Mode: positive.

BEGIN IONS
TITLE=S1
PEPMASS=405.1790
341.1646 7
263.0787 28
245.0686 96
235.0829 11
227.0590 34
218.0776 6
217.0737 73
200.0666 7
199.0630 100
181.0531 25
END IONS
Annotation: Ranked ion formulas (unconfirmed): C19H25N4O6+ (100% of fragment height). It comes off at 1.0 min.

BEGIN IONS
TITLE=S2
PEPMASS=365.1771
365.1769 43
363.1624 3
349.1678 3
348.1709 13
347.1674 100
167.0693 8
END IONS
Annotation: Neutral losses: H2O to 347.1674. Ranked ion formulas (unconfirmed): C23H25O4+ (91% of fragment height). If right, neutral C23H24O4, [M+H]+. If C23H25O4+: main product ions: 347.1674 C23H23O3+, 167.0693 C9H11O3+. It comes off at 2.5 min.

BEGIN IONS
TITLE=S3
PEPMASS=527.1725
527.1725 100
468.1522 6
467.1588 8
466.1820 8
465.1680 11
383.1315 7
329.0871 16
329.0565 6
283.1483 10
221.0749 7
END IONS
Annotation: Likely formula C22H32O13 ([M+Na]+, ion C22H32NaO13+). A better scan would help confirm this. It comes off at 2.8 min.
Candidates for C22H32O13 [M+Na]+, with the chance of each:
- 0.13 COc1cc(CC(O)CO)ccc1OC1OC(COC(=O)CC(C)(O)CC(=O)O)C(O)C(O)C1O (in silico)
- 0.87 not listed
Peak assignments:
- 527.1725 C22H32NaO13+ (precursor)
- 467.1588 C22H27O11+

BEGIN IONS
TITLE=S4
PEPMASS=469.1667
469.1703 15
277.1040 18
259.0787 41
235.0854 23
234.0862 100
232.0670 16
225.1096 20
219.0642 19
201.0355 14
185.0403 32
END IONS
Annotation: Likely formula C20H30O11 ([M+Na]+, ion C20H30NaO11+). A better scan would help confirm this. It comes off at 2.8 min.
Candidates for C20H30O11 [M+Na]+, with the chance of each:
- 0.29 COc1cc(C=CCO)cc(OC)c1OC(CO)COC1OC(CO)C(O)C(O)C1O
- 0.71 not listed
Peak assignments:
- 469.1703 C20H30NaO11+ (precursor)
- 277.1040 C13H18NaO5+
- 225.1096 C10H18NaO4+

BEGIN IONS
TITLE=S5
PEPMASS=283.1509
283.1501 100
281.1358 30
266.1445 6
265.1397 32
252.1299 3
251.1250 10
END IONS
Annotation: Neutral losses: H2O to 265.1397, CH4O to 251.1250. Ranked ion formulas (unconfirmed): C10H23N2O7+ (100% of fragment height). If right, neutral C10H22N2O7, [M+H]+. If C10H23N2O7+: fragments: 265.1397 C10H21N2O6+, 251.1250 C9H19N2O6+. It comes off at 2.9 min.

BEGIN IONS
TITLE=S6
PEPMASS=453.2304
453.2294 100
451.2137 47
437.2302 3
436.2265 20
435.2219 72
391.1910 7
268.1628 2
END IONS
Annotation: Neutral losses: H2O to 435.2219. Ranked ion formulas (unconfirmed): C27H33O6+ (94% of fragment height); C28H29N4O2+ (94% of fragment height). If C27H33O6+: assigned ions: 435.2219 C27H31O5+, 391.1910 C25H27O4+. It comes off at 2.9 min.

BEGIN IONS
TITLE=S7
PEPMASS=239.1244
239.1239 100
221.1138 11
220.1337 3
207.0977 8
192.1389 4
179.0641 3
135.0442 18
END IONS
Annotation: Neutral losses: H2O to 221.1138, CH4O to 207.0977. Ranked ion formulas (unconfirmed): C11H20NaO4+ (66% of fragment height). It comes off at 3.0 min.

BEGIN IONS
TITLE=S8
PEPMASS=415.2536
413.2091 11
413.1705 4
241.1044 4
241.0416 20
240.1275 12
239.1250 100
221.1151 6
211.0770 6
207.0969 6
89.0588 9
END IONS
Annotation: Composition C18H39O10+; not identified further. A better scan would help confirm this. Some main peaks are unassigned, so the spectrum may be mixed. It comes off at 3.0 min.

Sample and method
Mass spectrometer: maXis
Sample: run type: blank; method: C18 RP-UHPLC, positive, Bruker maXis Impact
Data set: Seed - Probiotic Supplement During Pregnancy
Keywords: vaginal swabs, rectal swabs, urine, probiotic, pregnant
